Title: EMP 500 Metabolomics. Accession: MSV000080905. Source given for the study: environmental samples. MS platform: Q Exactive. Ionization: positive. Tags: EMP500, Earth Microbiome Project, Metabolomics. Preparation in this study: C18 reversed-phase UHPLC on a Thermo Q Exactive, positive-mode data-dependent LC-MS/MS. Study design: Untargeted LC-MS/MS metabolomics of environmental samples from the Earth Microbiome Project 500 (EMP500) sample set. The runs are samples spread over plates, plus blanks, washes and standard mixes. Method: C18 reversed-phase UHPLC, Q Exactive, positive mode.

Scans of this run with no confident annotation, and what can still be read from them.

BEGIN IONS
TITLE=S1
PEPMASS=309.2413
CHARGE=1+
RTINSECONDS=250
67.0545 45 C5H7+
69.0702 94 C5H9+
79.0544 32 C6H7+
81.0700 100 C6H9+
93.0698 50 C7H9+
95.0855 67 C7H11+
107.0855 50 C8H11+
121.1011 66 C9H13+
125.0962 52 C8H13O+
135.1167 72 C10H15+
137.0597 81 C8H9O2+
147.1168 48 C11H15+
277.1805 43
277.2166 72 C18H29O2+ loss of CH4O
END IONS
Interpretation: A weak lead: FA 18:3;O methyl ester, C19H32O3, [M+H]+. Estimated probability 0.62.

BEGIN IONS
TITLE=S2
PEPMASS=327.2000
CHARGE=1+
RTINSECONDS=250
69.0702 11 C5H9+
73.0287 15 C3H5O2+
81.0701 9 C6H9+
83.0857 9 C6H11+
89.0597 100 C4H9O2+
95.0854 10 C7H11+
97.1012 11 C7H13+
107.0855 6 C8H11+
109.1011 7 C8H13+
121.1012 7 C9H13+
133.0859 54 C6H13O3+
135.1169 7 C10H15+
177.1120 11 C8H17O4+
283.1747 10 C12H27O7+ loss of C2H4O
END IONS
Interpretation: [M+H]+ of C14H30O8; best candidate, uncertain: heptaethylene glycol, OCCOCCOCCOCCOCCOCCOCCO. Estimated probability 0.68.
Possible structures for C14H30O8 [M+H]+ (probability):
- 0.68 heptaethylene glycol, OCCOCCOCCOCCOCCOCCOCCO
- 0.32 other

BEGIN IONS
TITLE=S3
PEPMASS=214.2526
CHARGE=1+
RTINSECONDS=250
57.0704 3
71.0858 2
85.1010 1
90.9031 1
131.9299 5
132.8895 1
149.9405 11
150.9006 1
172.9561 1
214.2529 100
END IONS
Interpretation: Best ion formula, uncertain: C14H32N+.

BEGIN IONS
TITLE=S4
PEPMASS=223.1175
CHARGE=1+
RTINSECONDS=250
73.0287 100 C3H5O2+
89.0597 58 C4H9O2+
113.9637 9
133.0859 19 C6H13O3+ loss of C3H6O3
141.9587 7
151.0962 3
155.9746 10
156.9821 4
159.9693 8
177.9564 5
195.1225 10 C8H19O5+ loss of CO
200.9726 8
END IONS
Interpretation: [M+H]+ of C9H18O6; best candidate, uncertain: 2-[2-[2-(2-hydroxyethoxy)ethoxy]ethoxy]ethyl formate, O=COCCOCCOCCOCCO. Estimated probability 0.50.
Possible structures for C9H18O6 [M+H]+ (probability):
- 0.50 2-[2-[2-(2-hydroxyethoxy)ethoxy]ethoxy]ethyl formate, O=COCCOCCOCCOCCO
- 0.50 other

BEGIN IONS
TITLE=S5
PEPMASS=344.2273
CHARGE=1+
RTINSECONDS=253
67.0546 7 C5H7+
81.0699 10 C6H9+
87.0443 6 C4H7O2+
89.0597 100 C4H9O2+
95.0855 10 C7H11+
107.0854 7 C8H11+
109.1012 8 C8H13+
121.1010 6 C9H13+
125.0961 9 C8H13O+
133.0859 58 C6H13O3+
135.1170 6 C10H15+
177.1122 11 C8H17O4+
279.2310 6
327.2010 29 C14H31O8+ loss of NH3
END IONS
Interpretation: [M+NH4]+ of C14H30O8; best candidate, uncertain: heptaethylene glycol, OCCOCCOCCOCCOCCOCCOCCO. Estimated probability 0.63.
Possible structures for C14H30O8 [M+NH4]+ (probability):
- 0.63 heptaethylene glycol, OCCOCCOCCOCCOCCOCCOCCO
- 0.37 other

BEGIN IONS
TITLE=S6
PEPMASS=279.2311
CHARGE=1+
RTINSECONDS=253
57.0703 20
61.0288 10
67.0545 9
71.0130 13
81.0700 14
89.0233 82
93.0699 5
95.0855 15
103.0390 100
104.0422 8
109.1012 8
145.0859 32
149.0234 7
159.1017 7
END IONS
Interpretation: Composition C18H31O2+; not identified further. Much of the strong signal is not assigned to this ion.

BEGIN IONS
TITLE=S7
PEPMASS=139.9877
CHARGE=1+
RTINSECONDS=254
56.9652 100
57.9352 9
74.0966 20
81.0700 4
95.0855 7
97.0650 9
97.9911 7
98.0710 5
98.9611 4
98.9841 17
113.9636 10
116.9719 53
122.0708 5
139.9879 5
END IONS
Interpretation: Reads as inorganic or metal-containing ion. This scan alone may not settle the call. Estimated probability 0.78.

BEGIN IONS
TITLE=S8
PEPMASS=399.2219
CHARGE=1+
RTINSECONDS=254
69.0701 11 C5H9+
73.0286 100 C3H5O2+
81.0699 12 C6H9+
89.0597 97 C4H9O2+
95.0855 11 C7H11+
109.1012 7 C8H13+
121.1011 8 C9H13+
133.0859 46 C6H13O3+
147.1167 6 C11H15+
177.1120 8 C8H17O4+
296.2939 36
334.2716 15
335.2768 9
381.3189 9
END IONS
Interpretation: C17H35O10+; most likely C17H34O10 as [M+H]+. No structure assigned. This scan alone may not settle the call. Estimated probability 0.85.
Possible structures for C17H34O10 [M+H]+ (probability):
- 0.13 O=COCCOCCOCCOCCOCCOCCOCCOCCO (in silico)
- 0.12 O=C(O)CCOCCOCCOCCOCCOCCOCCOCCO
- 0.75 other

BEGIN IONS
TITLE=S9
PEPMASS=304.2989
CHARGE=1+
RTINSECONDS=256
58.0656 17 C3H8N+
91.0542 49 C7H7+
92.0577 2
212.2372 26 C14H30N+ loss of C7H8
304.2991 100 C21H38N+ precursor
END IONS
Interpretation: [M]+ of C21H38N; probably Benzododecinium, CCCCCCCCCCCC[N+](C)(C)Cc1ccccc1 or a near isomer. Estimated probability 0.70.
Possible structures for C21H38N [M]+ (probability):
- 0.70 Benzododecinium, CCCCCCCCCCCC[N+](C)(C)Cc1ccccc1
- 0.30 other

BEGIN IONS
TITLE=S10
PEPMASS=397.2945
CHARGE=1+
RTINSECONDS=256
67.0545 5 C5H7+
69.0702 100 C5H9+
81.0700 11 C6H9+
85.0648 5 C5H9O+
95.0855 10 C7H11+
101.0961 97 C6H13O+
135.1166 5 C10H15+
147.1167 8 C11H15+
165.1275 8 C11H17O+
183.1384 10 C11H19O2+
197.1532 6 C12H21O2+
319.2632 5 C21H35O2+ loss of C2H6O3
347.2579 21 C22H35O3+ loss of CH6O2
379.2766 6
END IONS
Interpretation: C23H41O5+; most likely C23H40O5 as [M+H]+. No structure assigned. Estimated probability 0.80.

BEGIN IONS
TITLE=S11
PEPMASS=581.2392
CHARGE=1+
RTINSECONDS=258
89.0598 1
107.0853 1
133.0860 1
437.1972 2
452.2216 4 C30H30NO3+
479.1693 1 C28H23N4O4+
484.2090 1
508.2095 17 C32H30NO5+ loss of CH3N3O
509.2128 2
521.2184 2 C31H29N4O4+ loss of C2H4O2
537.2463 1
553.2459 2 C32H33N4O5+ loss of CO
563.2283 3 C33H31N4O5+ loss of H2O
581.2396 100 C33H33N4O6+ precursor
END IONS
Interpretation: Best ion formula, uncertain: C33H33N4O6+. Estimated probability 0.79.
Possible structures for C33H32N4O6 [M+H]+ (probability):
- 0.33 CCC1=C(C)c2cc3nc(cc4[nH]c(c5c6[nH]c(cc1n2)c(C)c6C(=O)OC5=O)C(CCC(=O)O)C4C)C(C)=C3C(C)=O
- 0.09 CCC1=C(C)c2cc3nc(cc4[nH]c(c5c6[nH]c(cc1n2)c(C)c6OC(=O)C5=O)C(CCC(=O)O)C4C)C(C)=C3C1CO1 (in silico)
- 0.58 other

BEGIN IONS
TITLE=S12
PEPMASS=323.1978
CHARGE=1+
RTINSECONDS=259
109.0050 3
136.9999 100 C3H6O4P+
155.0104 14 C3H8O5P+
193.0625 5 C7H14O4P+
211.0730 22 C7H16O5P+
267.1353 8 C11H24O5P+ loss of C4H8
END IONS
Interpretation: Likely butyl 3-dibutoxyphosphorylpropanoate, CCCCOC(=O)CCP(=O)(OCCCC)OCCCC (C15H31O5P, [M+H]+). Likely class: Organic phosphonic acids and derivatives. Estimated probability 0.73.
Possible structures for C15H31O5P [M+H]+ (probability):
- 0.73 butyl 3-dibutoxyphosphorylpropanoate, CCCCOC(=O)CCP(=O)(OCCCC)OCCCC
- 0.27 other

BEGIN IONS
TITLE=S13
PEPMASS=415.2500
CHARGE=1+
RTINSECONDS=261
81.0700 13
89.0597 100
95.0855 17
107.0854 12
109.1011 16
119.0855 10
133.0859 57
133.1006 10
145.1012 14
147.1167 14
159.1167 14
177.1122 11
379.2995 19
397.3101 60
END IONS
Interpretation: Low-mass fragments fit 159.1167 C12H15+, 147.1167 C11H15+, 145.1012 C11H13+, 133.1006 C10H13+, 119.0855 C9H11+, 109.1011 C8H13+, 107.0854 C8H11+, 95.0855 C7H11+, 89.0597 C4H9O2+, 81.0700 C6H9+. Often a marker: 89.0597 (polyethylene glycol unit); isomers are possible.

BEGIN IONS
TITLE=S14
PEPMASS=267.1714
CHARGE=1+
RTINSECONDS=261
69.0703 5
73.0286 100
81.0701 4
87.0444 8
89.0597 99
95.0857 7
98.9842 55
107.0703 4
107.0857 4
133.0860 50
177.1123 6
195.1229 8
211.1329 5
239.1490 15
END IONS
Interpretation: Composition C12H28O4P+; not identified further. This scan alone may not settle the call.

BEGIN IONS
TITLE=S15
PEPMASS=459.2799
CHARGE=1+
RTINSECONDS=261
73.0287 12 C3H5O2+
87.0441 7 C4H7O2+
89.0598 100 C4H9O2+
95.0856 4 C7H11+
107.0855 3
109.1014 3
133.0860 52 C6H13O3+
177.1124 10 C8H17O4+
END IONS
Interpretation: [M+H]+ of C20H42O11; best candidate, uncertain: decaethylene glycol, OCCOCCOCCOCCOCCOCCOCCOCCOCCOCCO. Estimated probability 0.66.
Possible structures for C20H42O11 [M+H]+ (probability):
- 0.66 decaethylene glycol, OCCOCCOCCOCCOCCOCCOCCOCCOCCOCCO
- 0.34 other

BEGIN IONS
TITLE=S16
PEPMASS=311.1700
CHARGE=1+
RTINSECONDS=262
67.0546 13 C5H7+
69.0702 15 C5H9+
71.0859 12 C5H11+
73.0286 85 C3H5O2+
81.0701 25 C6H9+
83.0856 14 C6H11+
89.0597 100 C4H9O2+
95.0855 27 C7H11+
109.1012 14 C8H13+
125.0597 32 C7H9O2+
133.0860 50 C6H13O3+
153.0547 16 C8H9O3+
275.2005 14
293.2104 23
END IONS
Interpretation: C13H27O8+; most likely C13H26O8 as [M+H]+. No structure assigned. Estimated probability 0.76.
Possible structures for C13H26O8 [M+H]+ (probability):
- 0.48 O=COCCOCCOCCOCCOCCOCCO
- 0.04 O=C(O)CCOCCOCCOCCOCCOCCO
- 0.48 other

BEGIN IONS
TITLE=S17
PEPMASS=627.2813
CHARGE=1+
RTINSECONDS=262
89.0597 13
95.0853 9 C7H11+
97.1011 5 C7H13+
107.0855 10 C8H11+
109.1009 7 C8H13+
121.1015 6 C9H13+
125.0964 6 C8H13O+
133.0857 7
133.1010 6 C10H13+
147.1168 3 C11H15+
549.2469 7
567.2605 10 C33H35N4O5+ loss of C2H4O2
609.2681 13 C35H37N4O6+ loss of H2O
627.2806 100 C35H39N4O7+ precursor
END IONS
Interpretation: Best ion formula, uncertain: C35H39N4O7+. This scan alone may not settle the call. Estimated probability 0.75.

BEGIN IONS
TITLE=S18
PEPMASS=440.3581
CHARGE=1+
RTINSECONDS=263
57.0703 20 C4H9+
71.0858 21 C5H11+
73.0650 5 C4H9O+
83.0855 4
85.1012 25 C6H13+
87.0442 3
89.0597 100 C4H9O2+
133.0859 47 C6H13O3+
141.1639 4
177.1122 12 C8H17O4+
229.2162 7 C14H29O2+
283.1749 11 C12H27O7+
423.3316 14 C22H47O7+ loss of NH3
END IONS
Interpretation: [M+NH4]+ of C22H46O7; a weak lead is CCCCCCCCCCOCCOCCOCCOCCOCCOCCO or something close to it. Likely class: Organooxygen compounds. Estimated probability 0.64.
Possible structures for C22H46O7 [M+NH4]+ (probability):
- 0.64 CCCCCCCCCCOCCOCCOCCOCCOCCOCCO
- 0.06 CC(C)CCCCCCCOCCOCCOCCOCCOCCOCCO
- 0.30 other

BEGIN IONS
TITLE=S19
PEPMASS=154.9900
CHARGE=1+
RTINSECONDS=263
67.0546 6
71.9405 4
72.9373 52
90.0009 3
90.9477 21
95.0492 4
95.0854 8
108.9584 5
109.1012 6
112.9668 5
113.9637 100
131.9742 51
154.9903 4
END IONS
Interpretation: Reads as inorganic or metal-containing ion. Estimated probability 0.80.

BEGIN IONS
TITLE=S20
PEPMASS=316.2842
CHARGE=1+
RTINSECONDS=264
70.0654 8 C4H8N+
88.0757 51 C4H10NO+
106.0863 100 C4H12NO2+
255.2317 16 C16H31O2+ loss of C2H7NO
298.2734 3
316.2843 12 C18H38NO3+ precursor
END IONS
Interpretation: [M+H]+ of C18H37NO3; probably N,N-bis(2-hydroxyethyl)tetradecanamide, CCCCCCCCCCCCCC(=O)N(CCO)CCO or a near isomer. Estimated probability 0.73.
Possible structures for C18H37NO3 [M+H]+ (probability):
- 0.73 N,N-bis(2-hydroxyethyl)tetradecanamide, CCCCCCCCCCCCCC(=O)N(CCO)CCO
- 0.27 other

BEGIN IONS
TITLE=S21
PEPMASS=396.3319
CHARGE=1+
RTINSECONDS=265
57.0704 18 C4H9+
69.0702 8 C5H9+
71.0857 26 C5H11+
81.0700 7 C6H9+
85.1013 21 C6H13+
87.0440 10 C4H7O2+
89.0597 100 C4H9O2+
95.0854 6 C7H11+
107.0856 7 C8H11+
133.0858 46 C6H13O3+
163.0752 5
177.1120 11 C8H17O4+
239.1495 14 C10H23O6+
379.3059 25 C20H43O6+ loss of NH3
END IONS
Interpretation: [M+NH4]+ of C20H42O6; a weak lead is 2-[2-[2-[2-(2-decoxyethoxy)ethoxy]ethoxy]ethoxy]ethanol, CCCCCCCCCCOCCOCCOCCOCCOCCO or something close to it. Estimated probability 0.51.
Possible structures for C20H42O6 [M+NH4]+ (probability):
- 0.51 2-[2-[2-[2-(2-decoxyethoxy)ethoxy]ethoxy]ethoxy]ethanol, CCCCCCCCCCOCCOCCOCCOCCOCCO
- 0.06 CCCCC(C)CCCCOCCOCCOCCOCCOCCO
- 0.05 CCCCCCC(C)CCOCCOCCOCCOCCOCCO
- 0.04 CC(C)CCCCCCCOCCOCCOCCOCCOCCO
- 0.04 CCCCCC(C)CCCOCCOCCOCCOCCOCCO
- 0.30 other

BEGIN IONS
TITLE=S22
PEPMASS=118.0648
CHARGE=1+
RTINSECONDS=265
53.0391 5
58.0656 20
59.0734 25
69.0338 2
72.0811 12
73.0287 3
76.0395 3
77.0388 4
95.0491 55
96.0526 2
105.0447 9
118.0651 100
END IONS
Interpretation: Composition C8H8N+; not identified further.

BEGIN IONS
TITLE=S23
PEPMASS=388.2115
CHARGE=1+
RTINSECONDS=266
87.0441 4 C4H7O2+
89.0597 100
105.0334 12 C7H5O+
133.0860 67
163.0754 43 C10H11O2+
177.1123 18
370.2732 7
371.2280 18
END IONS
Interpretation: Best ion formula, uncertain: C22H30NO5+. Estimated probability 0.64.

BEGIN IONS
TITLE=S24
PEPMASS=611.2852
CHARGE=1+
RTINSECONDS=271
57.0704 3 C4H9+
71.0858 5 C5H11+
87.0442 5 C4H7O2+
89.0597 12
121.0648 3 C8H9O+
133.0858 8
177.1124 3
478.2380 3 C32H32NO3+
479.2454 3 C30H31N4O2+
521.2548 8 C32H33N4O3+ loss of C3H6O3
551.2660 9 C33H35N4O4+ loss of C2H4O2
567.2966 3 C34H39N4O4+ loss of CO2
581.2755 8 C34H37N4O5+ loss of CH2O
611.2866 100 C35H39N4O6+ precursor
END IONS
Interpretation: Best ion formula, uncertain: C35H39N4O6+. Estimated probability 0.57.

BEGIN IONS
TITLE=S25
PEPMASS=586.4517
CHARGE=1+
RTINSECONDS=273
57.0703 33 C4H9+
71.0858 43 C5H11+
73.0650 6 C4H9O+
85.1012 49 C6H13+
87.0441 10 C4H7O2+
89.0597 100 C4H9O2+
117.0910 6 C6H13O2+
131.1067 10 C7H15O2+
133.0859 31 C6H13O3+
141.1635 7 C10H21+
177.1121 10 C8H17O4+
185.1898 7 C12H25O+
229.2162 15 C14H29O2+
273.2421 9 C16H33O3+
END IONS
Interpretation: [M+NH4]+ of C29H60O10; a weak lead is CCCCCCCCCCCOCCOCCOCCOCCOCCOCCOCCOCCOCCO or something close to it. Estimated probability 0.59.
Possible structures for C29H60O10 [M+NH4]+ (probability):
- 0.59 CCCCCCCCCCCOCCOCCOCCOCCOCCOCCOCCOCCOCCO
- 0.41 other

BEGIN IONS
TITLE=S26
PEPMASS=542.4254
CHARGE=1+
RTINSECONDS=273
57.0703 42 C4H9+
71.0858 52 C5H11+
73.0650 10 C4H9O+
85.1013 56 C6H13+
87.0441 9 C4H7O2+
89.0597 100 C4H9O2+
117.0909 8 C6H13O2+
131.1066 10 C7H15O2+
133.0859 28 C6H13O3+
141.1636 8 C10H21+
177.1121 10 C8H17O4+
185.1900 8 C12H25O+
229.2161 14 C14H29O2+
273.2422 11 C16H33O3+
END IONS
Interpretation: [M+NH4]+ of C27H56O9; a weak lead is CCCCCCCCCCOCC(C)OCCOCCOCCOCCOCCOCCOCCO or something close to it. Estimated probability 0.51.
Possible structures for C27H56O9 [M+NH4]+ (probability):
- 0.39 CCCCCCCCCCOCC(C)OCCOCCOCCOCCOCCOCCOCCO
- 0.04 CCCCCCCCCCOCCCOCCOCCOCCOCCOCCOCCOCCO (in silico)
- 0.03 CCCCCCCCCCCOCCOCCOCCOCCOCCOCCOCCOCCO
- 0.54 other

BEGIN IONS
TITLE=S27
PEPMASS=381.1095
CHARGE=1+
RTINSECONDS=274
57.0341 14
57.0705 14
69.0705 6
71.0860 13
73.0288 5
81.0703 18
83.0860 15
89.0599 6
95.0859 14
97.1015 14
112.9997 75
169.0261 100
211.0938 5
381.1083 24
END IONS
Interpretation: Low-mass fragments fit 97.1015 C7H13+, 95.0859 C7H11+, 89.0599 C4H9O2+, 83.0860 C6H11+, 81.0703 C6H9+, 73.0288 C3H5O2+, 71.0860 C5H11+, 69.0705 C5H9+, 57.0705 C4H9+, 57.0341 C3H5O+. Tentative formulas, best first: C18H22O7P+ (score 0.21, explains 97%).

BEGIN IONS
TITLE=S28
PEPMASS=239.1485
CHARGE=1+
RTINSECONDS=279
59.0495 4
73.0286 15 C3H5O2+
87.0441 4 C4H7O2+
89.0597 100 C4H9O2+ (piece *CCOCCO)
105.0334 5 C7H5O+
133.0858 41 C6H13O3+ (piece *CCOCCOCCO)
151.0965 3
163.0752 5
177.1122 4 C8H17O4+ (piece *CCOCCOCCOCCO)
195.1224 10 C8H19O5+ loss of C2H4O
239.1481 6 C10H23O6+ precursor
END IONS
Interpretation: Likely pentaethylene glycol, OCCOCCOCCOCCOCCO (C10H22O6, [M+H]+). Estimated probability 0.87.
Possible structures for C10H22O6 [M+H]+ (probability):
- 0.87 pentaethylene glycol, OCCOCCOCCOCCOCCO
- 0.13 other

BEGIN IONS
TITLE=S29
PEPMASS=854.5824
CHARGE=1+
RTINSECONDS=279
57.0703 14 C4H9+
71.0858 32 C5H11+
85.1012 20 C6H13+
87.0440 33 C4H7O2+
89.0596 100 C4H9O2+
121.0647 10 C8H9O+
131.0702 10 C6H11O3+
133.0858 58 C6H13O3+
147.0803 9 C10H11O+
165.0909 5 C10H13O2+
175.0967 6 C8H15O4+
177.1121 14 C8H17O4+
247.2053 17 C17H27O+
291.2310 18 C19H31O2+
END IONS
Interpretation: [M+NH4]+ of C43H80O15; a weak lead is CCCCCCCCCc1ccc(OCCOCCOCCOCCOCCOCCOCCOCCOCCOCCOCCOCCOCCOCCO)cc1 or something close to it. Estimated probability 0.52.
Possible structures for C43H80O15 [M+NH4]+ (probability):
- 0.33 CCCCCCCCCc1ccc(OCCOCCOCCOCCOCCOCCOCCOCCOCCOCCOCCOCCOCCOCCO)cc1
- 0.06 CCC(C)CCC(CC)c1ccc(OCCOCCOCCOCCOCCOCCOCCOCCOCCOCCOCCOCCOCCOCCO)cc1
- 0.04 CCCCCCC(C)(C)c1ccc(OCCOCCOCCOCCOCCOCCOCCOCCOCCOCCOCCOCCOCCOCCO)cc1
- 0.57 other
